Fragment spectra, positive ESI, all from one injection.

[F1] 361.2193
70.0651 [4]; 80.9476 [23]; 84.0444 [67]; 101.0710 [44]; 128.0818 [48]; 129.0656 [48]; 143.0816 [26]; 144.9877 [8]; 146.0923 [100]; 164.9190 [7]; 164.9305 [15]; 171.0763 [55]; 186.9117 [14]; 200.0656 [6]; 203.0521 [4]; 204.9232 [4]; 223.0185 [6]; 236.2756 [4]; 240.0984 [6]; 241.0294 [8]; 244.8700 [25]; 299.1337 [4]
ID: Ranked ion formulas (unconfirmed): C14H29N6O5+, score 0.59. The first would be C14H28N6O5 as [M+H]+. If C14H29N6O5+: main product ions: 171.0763 C7H11N2O3+, 146.0923 C5H12N3O2+, 129.0656 C5H9N2O2+, 84.0444 C4H6NO+. Retention 0.4 min.

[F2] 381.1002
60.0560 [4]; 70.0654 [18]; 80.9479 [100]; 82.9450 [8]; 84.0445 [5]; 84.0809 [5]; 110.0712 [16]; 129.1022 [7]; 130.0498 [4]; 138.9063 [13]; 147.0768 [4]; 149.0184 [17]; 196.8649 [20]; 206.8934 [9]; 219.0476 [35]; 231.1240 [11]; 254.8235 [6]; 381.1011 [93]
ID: Mass differences fit C6H10O5 to 219.0476. Fragments with one fitting formula: 129.1022 C6H13N2O+, 110.0712 C5H8N3+, 84.0445 C4H6NO+, 70.0654 C4H8N+. Retention 0.5 min.

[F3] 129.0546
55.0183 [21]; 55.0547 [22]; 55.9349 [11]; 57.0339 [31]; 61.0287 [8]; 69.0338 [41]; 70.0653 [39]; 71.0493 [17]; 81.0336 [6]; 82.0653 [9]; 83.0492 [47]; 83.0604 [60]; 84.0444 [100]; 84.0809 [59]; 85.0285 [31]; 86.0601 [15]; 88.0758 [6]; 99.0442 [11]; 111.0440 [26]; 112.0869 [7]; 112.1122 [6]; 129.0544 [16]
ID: Mass differences fit H2O to 111.0440, CH2O2 to 83.0492, C2H4O2 to 69.0338, C2H2O3 to 55.0547. Fragments with one fitting formula: 84.0444 C4H6NO+, 83.0604 C4H7N2+, 83.0492 C5H7O+, 69.0338 C4H5O+, 57.0339 C3H5O+. Retention 0.4 min.

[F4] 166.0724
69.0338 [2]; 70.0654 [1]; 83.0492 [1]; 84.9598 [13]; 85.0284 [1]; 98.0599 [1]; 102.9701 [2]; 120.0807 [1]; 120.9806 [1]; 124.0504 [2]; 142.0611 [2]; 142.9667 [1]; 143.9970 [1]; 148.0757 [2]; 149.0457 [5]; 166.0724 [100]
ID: Mass differences fit NH3 to 149.0457. Fragment formulas: 149.0457 C6H5N4O+, 124.0504 C5H6N3O+, 70.0654 C4H8N+. The ion is C6H8N5O+. Retention 0.5 min.

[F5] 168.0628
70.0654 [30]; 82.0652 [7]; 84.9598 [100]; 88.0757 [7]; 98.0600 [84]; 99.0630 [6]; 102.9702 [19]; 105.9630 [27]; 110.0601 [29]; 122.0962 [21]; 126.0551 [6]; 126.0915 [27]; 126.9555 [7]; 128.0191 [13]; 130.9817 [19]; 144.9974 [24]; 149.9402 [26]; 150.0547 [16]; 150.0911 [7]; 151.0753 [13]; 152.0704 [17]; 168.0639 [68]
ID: Reads as inorganic or metal-containing ion. This scan alone may not settle the call. Retention 0.5 min.

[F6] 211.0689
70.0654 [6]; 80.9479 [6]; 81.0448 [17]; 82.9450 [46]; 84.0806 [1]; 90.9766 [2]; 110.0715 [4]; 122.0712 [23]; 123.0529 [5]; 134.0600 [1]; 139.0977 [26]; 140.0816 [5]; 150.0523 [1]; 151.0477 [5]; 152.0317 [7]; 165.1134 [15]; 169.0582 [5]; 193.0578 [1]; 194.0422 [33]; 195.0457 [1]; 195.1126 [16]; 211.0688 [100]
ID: Mass differences fit NH3 to 194.0422, C2H2O to 169.0582, C2H4O2 to 151.0477. The ion is C7H12N2NaO4+. This scan alone may not settle the call. Retention 0.5 min.

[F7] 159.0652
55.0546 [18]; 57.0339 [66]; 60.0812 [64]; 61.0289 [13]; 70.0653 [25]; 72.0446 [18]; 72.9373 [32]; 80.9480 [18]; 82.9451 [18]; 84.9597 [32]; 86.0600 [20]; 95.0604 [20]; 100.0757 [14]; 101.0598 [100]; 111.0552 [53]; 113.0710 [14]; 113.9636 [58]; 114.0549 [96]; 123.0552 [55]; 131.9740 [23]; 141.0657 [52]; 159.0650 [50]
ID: Fragments with one fitting formula: 114.0549 C5H8NO2+, 111.0552 C5H7N2O+, 101.0598 C5H9O2+, 95.0604 C5H7N2+, 57.0339 C3H5O+. Retention 0.4 min.

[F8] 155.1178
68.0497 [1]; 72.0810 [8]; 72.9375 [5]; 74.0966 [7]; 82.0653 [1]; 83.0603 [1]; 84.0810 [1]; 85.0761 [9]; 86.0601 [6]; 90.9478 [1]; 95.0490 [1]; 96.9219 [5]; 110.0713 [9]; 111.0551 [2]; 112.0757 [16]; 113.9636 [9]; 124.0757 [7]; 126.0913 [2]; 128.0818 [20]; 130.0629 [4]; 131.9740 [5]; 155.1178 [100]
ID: Mass differences fit CH5N to 124.0757. Main product ions: 124.0757 C7H10NO+, 112.0757 C6H10NO+, 86.0601 C4H8NO+, 85.0761 C4H9N2+, 74.0966 C4H12N+, 72.0810 C4H10N+. The ion is C8H15N2O+. Retention 0.4 min.

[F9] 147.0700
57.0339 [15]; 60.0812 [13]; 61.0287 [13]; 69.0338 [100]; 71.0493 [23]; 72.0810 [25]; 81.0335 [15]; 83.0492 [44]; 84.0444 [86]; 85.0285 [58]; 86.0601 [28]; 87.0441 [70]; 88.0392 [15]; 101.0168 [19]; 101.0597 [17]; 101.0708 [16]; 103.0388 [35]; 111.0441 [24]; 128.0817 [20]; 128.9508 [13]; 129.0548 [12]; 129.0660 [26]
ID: Fragments with one fitting formula: 86.0601 C4H8NO+, 72.0810 C4H10N+, 71.0493 C4H7O+, 60.0812 C3H10N+. Retention 0.4 min.

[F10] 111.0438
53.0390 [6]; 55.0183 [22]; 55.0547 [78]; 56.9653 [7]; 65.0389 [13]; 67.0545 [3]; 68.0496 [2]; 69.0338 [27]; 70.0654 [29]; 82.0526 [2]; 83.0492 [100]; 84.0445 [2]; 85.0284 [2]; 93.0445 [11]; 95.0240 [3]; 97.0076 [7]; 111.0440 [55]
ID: Mass differences fit CO to 83.0492, C2H2O to 69.0338, CH2O2 to 65.0389. Fragments with one fitting formula: 83.0492 C5H7O+, 69.0338 C4H5O+, 65.0389 C5H5+, 55.0547 C4H7+, 55.0183 C3H3O+. Retention 0.4 min.

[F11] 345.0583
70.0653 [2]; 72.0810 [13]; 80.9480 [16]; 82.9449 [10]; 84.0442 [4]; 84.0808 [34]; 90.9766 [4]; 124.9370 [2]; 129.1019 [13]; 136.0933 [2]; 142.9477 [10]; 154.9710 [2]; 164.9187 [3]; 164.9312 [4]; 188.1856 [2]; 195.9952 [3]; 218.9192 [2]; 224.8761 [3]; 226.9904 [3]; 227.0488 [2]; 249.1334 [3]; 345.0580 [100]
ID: Fragments with one fitting formula: 84.0808 C5H10N+, 84.0442 C4H6NO+, 72.0810 C4H10N+, 70.0653 C4H8N+. Retention 0.5 min.

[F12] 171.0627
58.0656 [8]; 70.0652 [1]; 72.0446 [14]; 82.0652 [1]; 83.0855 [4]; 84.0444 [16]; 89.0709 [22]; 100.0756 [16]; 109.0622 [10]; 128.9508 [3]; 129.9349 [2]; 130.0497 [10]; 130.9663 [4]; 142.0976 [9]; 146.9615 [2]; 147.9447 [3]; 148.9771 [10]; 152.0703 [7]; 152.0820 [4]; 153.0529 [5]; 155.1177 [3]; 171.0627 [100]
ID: Mass differences fit H2O to 153.0529. Ion formula probably C6H12NaO4+. The call may need more than this one scan. Retention 0.5 min.

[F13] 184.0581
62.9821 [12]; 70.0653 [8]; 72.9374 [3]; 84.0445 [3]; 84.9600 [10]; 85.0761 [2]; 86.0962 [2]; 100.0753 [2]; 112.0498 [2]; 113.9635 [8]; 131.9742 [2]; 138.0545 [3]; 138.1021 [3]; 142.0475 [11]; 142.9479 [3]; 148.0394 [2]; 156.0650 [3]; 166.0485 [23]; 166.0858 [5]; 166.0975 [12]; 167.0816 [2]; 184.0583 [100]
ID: Mass differences fit H2O to 166.0485, C2H2O to 142.0475. Ion formula probably C6H11NNaO4+. Another ion of the same compound would help confirm this. Retention 0.5 min.

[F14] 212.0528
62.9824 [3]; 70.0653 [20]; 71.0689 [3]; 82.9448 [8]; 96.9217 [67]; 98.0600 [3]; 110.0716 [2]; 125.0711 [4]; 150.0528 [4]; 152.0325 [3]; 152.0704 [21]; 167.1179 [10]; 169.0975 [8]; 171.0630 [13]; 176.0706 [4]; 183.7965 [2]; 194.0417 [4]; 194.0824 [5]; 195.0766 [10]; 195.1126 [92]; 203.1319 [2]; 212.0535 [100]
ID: The ion is C7H11NNaO5+. Another ion of the same compound would help confirm this. Much of the strong signal is not assigned to this ion. Retention 0.5 min.

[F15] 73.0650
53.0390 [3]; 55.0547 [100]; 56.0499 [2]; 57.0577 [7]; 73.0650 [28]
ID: Mass differences fit H2O to 55.0547. Ion C4H9O+, likely [M+H]+ of C4H8O; structure open. Retention 0.5 min.
Ranked candidates for C4H8O [M+H]+: Tetrahydrofuran, C1CCOC1, p=0.30; Butanone, CCC(C)=O, p=0.08; 2-methylpropanal, CC(C)C=O, p=0.06; Cyclobutanol, OC1CCC1, p=0.03; something else, p=0.53

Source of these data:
Source given for the study: food fermentation metagenome
Instrument: Q Exactive
Study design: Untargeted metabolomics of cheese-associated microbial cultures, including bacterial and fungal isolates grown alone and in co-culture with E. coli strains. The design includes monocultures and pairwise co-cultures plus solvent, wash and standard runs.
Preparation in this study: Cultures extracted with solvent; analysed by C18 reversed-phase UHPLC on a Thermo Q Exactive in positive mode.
Method: C18 RP-UHPLC positive, Q Exactive
Treatment: monoculture
Data set: cheese cultures - Jan 2018
Accession: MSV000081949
